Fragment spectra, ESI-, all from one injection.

add_spectrum(spectrum="S1", parent_mz=284.0887, charge_state="1-", mass_to_charge=[68.0128, 122.0235, 131.0363, 137.0346, 146.0347, 161.0346, 164.0456, 178.0610, 194.0564, 206.0565], I=[5, 12, 4, 29, 4, 37, 17, 12, 3, 100], label=["", "C6H4NO2- (C5H10N2O4 lost)", "", "", "", "C8H5N2O2- (C3H9NO4 lost)", "C7H6N3O2- (C4H8O4 lost)", "C8H8N3O2- (C3H6O4 lost)", "", "C9H8N3O3- (C2H6O3 lost)"])
Assignment: Best ion formula, uncertain: C11H14N3O6-. Another ion of the same compound would help confirm this. tR 5.8 min.

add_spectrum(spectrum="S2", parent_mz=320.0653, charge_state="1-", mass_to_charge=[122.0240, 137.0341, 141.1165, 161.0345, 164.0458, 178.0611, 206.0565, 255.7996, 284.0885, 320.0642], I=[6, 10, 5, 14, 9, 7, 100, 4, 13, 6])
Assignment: Precursor loses HCl to 284.0885. Formula candidates: C11H15ClN3O6- (score 0.17, explains 53%). tR 5.8 min.

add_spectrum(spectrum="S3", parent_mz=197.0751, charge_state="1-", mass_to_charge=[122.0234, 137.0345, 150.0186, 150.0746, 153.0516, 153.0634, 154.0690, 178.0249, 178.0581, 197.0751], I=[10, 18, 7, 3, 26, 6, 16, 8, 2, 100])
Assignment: Precursor loses HNCO to 154.0690. tR 5.8 min.

add_spectrum(spectrum="S4", parent_mz=194.0565, charge_state="1-", mass_to_charge=[92.0254, 106.0286, 122.0235, 137.0346, 150.0187, 151.0502, 152.0455, 176.0454, 178.0250, 194.0564], I=[2, 2, 12, 18, 8, 27, 42, 6, 9, 100], label=["", "C6H4NO- (C2H4N2O2 lost)", "C6H4NO2- (C2H4N2O lost)", "", "C7H4NO3- (CH4N2 lost)", "C7H7N2O2- (HNCO lost)", "C6H6N3O2- (C2H2O lost)", "C8H6N3O2- (H2O lost)", "C7H4N3O3- (CH4 lost)", "precursor"])
Assignment: Tentatively N'-(4-nitrophenyl)acetohydrazide, CC(=O)NNc1ccc([N+](=O)[O-])cc1 or a related isomer (C8H9N3O3, [M-H]-). tR 5.9 min.
Structure candidates for C8H9N3O3 [M-H]-, most likely first: 33% N'-(4-nitrophenyl)acetohydrazide, CC(=O)NNc1ccc([N+](=O)[O-])cc1; 67% other

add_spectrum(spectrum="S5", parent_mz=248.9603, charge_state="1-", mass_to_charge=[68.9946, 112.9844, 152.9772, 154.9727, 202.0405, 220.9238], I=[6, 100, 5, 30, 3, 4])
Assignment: Reads as inorganic or metal-containing ion. tR 6.2 min.

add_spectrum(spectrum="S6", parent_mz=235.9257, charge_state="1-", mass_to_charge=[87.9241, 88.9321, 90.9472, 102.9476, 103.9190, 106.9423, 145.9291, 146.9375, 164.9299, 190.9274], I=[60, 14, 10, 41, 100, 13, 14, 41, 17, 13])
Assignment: Reads as inorganic or metal-containing ion. tR 6.3 min.

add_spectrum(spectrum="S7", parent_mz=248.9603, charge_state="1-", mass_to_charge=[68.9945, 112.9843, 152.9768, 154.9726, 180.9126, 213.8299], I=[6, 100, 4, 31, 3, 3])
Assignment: Reads as inorganic or metal-containing ion. tR 6.7 min.

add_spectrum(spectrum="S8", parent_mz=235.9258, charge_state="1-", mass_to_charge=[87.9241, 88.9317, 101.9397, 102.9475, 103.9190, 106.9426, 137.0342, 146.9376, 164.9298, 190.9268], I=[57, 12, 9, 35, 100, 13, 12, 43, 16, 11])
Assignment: Reads as inorganic or metal-containing ion. tR 6.8 min.

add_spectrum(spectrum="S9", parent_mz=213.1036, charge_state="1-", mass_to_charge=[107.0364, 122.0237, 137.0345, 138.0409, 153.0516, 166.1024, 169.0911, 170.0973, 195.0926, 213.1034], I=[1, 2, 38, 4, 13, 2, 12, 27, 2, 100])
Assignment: Precursor loses HNCO to 170.0973. tR 6.9 min.

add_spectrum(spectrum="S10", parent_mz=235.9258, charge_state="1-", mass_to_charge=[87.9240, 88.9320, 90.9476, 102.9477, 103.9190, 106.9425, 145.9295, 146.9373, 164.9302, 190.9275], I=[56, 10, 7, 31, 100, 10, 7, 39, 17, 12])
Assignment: Reads as inorganic or metal-containing ion. tR 7.2 min.

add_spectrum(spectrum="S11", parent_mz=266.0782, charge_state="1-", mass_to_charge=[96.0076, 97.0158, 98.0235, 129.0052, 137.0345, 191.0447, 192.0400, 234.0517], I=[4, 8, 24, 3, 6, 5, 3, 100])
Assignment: Precursor loses CH4O to 234.0517. Formula candidates: C11H12N3O5- (score 0.44, explains 37%). tR 7.3 min.

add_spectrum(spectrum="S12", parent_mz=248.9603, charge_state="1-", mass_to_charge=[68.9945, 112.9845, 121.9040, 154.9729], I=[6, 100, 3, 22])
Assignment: Reads as salt cluster ion (C4H4O8Na3-). A better scan would help confirm this. tR 7.4 min.

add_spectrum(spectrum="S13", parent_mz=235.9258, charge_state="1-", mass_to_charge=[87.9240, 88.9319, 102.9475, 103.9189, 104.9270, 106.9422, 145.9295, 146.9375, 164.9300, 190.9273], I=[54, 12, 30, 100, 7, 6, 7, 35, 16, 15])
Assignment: Reads as inorganic or metal-containing ion. tR 7.7 min.

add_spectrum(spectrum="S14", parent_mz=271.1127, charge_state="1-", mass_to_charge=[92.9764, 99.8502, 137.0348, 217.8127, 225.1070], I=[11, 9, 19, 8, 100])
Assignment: Precursor loses CH2O2 to 225.1070. tR 8.1 min.

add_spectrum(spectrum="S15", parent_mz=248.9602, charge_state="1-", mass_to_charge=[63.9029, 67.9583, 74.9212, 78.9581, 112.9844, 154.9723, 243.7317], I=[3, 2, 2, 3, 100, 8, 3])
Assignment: Reads as inorganic or metal-containing ion. tR 8.2 min.

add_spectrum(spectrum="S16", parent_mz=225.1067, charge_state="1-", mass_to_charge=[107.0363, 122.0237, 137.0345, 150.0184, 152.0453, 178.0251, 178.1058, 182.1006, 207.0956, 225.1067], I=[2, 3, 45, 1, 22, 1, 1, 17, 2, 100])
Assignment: Precursor loses HNCO to 182.1006. tR 8.2 min.

add_spectrum(spectrum="S17", parent_mz=336.0813, charge_state="1-", mass_to_charge=[68.9945, 69.5171, 105.7243, 112.9843, 327.2052], I=[45, 5, 5, 100, 5], label=["CF3-", "", "", "C2F3O2-", ""])
Assignment: C12H13F3N3O5-; most likely C10H13N3O3 as [M+CF3COO]-. No structure assigned. Another ion of the same compound would help confirm this. tR 8.2 min.

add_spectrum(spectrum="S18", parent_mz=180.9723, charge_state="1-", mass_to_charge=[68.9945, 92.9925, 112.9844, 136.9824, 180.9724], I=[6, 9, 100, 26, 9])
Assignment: Reads as inorganic or metal-containing ion. tR 8.3 min.

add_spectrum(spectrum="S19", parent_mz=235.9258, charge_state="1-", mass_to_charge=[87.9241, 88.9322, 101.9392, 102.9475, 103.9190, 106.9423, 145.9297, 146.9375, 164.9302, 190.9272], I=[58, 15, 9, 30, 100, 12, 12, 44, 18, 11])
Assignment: Reads as inorganic or metal-containing ion. tR 8.4 min.

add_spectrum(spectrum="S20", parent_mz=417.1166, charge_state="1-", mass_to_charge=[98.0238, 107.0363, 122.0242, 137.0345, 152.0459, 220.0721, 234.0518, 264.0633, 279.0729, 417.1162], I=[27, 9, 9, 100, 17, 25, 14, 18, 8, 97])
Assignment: Unknown. tR 8.5 min.

add_spectrum(spectrum="S21", parent_mz=300.0990, charge_state="1-", mass_to_charge=[119.0488, 122.0234, 137.0345, 147.0441, 150.0181, 150.0422, 152.0456, 178.0242, 257.0934, 300.0989], I=[3, 3, 23, 14, 2, 3, 19, 2, 8, 100], label=["", "C6H4NO2- (C9H10N2O2 lost)", "", "C9H7O2- (C6H7N3O2 lost)", "C7H4NO3- (C8H10N2O lost)", "C7H6N2O2-•", "C6H6N3O2- (C9H8O2 lost)", "C7H4N3O3- (C8H10O lost)", "", "precursor"])
Assignment: Best ion formula, uncertain: C15H14N3O4-. tR 8.5 min.

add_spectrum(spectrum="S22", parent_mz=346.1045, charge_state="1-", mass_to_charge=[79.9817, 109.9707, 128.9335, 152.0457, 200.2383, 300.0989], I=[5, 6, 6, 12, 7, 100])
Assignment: Best ion formula, uncertain: C16H16N3O6-. A better scan would help confirm this. tR 8.5 min.

add_spectrum(spectrum="S23", parent_mz=414.0919, charge_state="1-", mass_to_charge=[53.9781, 57.0626, 68.9945, 72.0935, 73.0063, 112.9844, 120.9281, 324.1721], I=[4, 4, 27, 3, 3, 100, 3, 3], label=["", "", "CF3-", "", "", "C2F3O2-", "", ""])
Assignment: Best ion formula, uncertain: C17H15F3N3O6-. Another ion of the same compound would help confirm this. tR 8.5 min.

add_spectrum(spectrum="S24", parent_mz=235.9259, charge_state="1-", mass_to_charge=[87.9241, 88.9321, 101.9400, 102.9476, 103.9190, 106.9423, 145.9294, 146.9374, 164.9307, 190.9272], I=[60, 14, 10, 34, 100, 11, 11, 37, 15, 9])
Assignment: Reads as inorganic or metal-containing ion. tR 8.7 min.

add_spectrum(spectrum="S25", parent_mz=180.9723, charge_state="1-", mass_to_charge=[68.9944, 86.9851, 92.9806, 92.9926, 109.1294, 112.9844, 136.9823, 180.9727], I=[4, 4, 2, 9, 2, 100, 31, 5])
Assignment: Reads as inorganic or metal-containing ion. A better scan would help confirm this. tR 9.3 min.

add_spectrum(spectrum="S26", parent_mz=331.0797, charge_state="1-", mass_to_charge=[92.0253, 107.0364, 122.0236, 137.0346, 150.0187, 151.0378, 166.0134, 178.0247, 194.0440, 331.0801], I=[10, 6, 45, 100, 5, 8, 4, 13, 10, 12], label=["C4H2N3-", "C4H3N4-", "C6H4NO2- from *c1ccc([N+](=O)[O-])cc1", "", "C7H4NO3- (C6H7N5O2 lost)", "", "C7H4NO4- (C6H7N5O lost)", "C7H4N3O3- from *C(=O)NNc1ccc([N+](=O)[O-])cc1", "C7H6N4O3-•", "precursor"])
Assignment: [M-H]- of C13H12N6O5, probably 1,3-bis(4-nitroanilino)urea, O=C(NNc1ccc([N+](=O)[O-])cc1)NNc1ccc([N+](=O)[O-])cc1. tR 9.4 min.
Structure candidates for C13H12N6O5 [M-H]-, most likely first: 72% 1,3-bis(4-nitroanilino)urea, O=C(NNc1ccc([N+](=O)[O-])cc1)NNc1ccc([N+](=O)[O-])cc1; 28% other

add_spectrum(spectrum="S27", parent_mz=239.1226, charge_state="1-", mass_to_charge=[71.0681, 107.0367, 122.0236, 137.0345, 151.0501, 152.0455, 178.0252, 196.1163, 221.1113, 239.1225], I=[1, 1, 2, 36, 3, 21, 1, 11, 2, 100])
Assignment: Precursor loses HNCO to 196.1163. tR 9.5 min.

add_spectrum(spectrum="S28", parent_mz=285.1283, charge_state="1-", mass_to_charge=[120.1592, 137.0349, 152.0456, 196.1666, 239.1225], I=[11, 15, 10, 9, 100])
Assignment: Precursor loses CH2O2 to 239.1225. tR 9.5 min.

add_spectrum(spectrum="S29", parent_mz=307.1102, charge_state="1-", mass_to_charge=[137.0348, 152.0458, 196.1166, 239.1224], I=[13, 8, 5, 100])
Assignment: Not annotated. tR 9.5 min.

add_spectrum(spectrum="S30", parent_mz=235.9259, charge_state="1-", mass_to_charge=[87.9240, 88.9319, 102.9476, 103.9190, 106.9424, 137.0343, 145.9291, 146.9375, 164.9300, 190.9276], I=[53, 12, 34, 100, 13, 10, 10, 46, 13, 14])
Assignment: Reads as inorganic or metal-containing ion. tR 9.8 min.

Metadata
Source: Homo sapiens
Mass spectrometer: Thermo Q Exactive HF hybrid Orbitrap
Method: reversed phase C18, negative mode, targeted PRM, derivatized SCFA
Clinical group: no peanut allergy
Time: mid-childhood
Material: stool
Run details: treatment: control_mid-childhood; chromatography: Reversed phase; Acquity BEH C18 (150 x 2mm, 1.7um)
Project: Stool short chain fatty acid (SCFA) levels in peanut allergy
